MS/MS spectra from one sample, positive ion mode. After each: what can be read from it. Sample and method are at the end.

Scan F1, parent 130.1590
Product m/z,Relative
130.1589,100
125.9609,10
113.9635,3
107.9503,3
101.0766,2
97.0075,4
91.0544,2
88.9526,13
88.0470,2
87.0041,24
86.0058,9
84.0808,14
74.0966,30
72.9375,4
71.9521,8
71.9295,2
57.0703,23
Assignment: Composition C8H20N+; not identified further. tR 4.4 min.

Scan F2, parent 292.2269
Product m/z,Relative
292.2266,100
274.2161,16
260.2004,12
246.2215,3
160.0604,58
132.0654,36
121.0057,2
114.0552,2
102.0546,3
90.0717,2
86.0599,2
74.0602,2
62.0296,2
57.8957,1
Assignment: Tentative composition C18H30NO2+. tR 4.5 min.

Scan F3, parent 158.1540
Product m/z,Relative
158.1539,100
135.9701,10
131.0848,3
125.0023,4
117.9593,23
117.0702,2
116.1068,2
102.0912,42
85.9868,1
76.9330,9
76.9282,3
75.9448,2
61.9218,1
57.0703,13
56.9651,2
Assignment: C9H20NO+; most likely C9H19NO as [M+H]+. No structure assigned. Confidence 0.89. tR 4.5 min.
Fragment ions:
57.0703 C4H9+
102.0912 C5H12NO+ loss of C4H8
116.1068 C6H14NO+ loss of C3H6
158.1539 C9H20NO+ precursor

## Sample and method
Species: Homo sapiens
Mass spectrometer: Q Exactive
Sample metadata: sampling clock time: 17:20; material: blood plasma; time: Visit1; clinical group: sleep deprivation; method: C18 positive mode Q Exactive; extract: methanol-water (4:1)
Data set: ONR Primary - Human-Plasma
Accession: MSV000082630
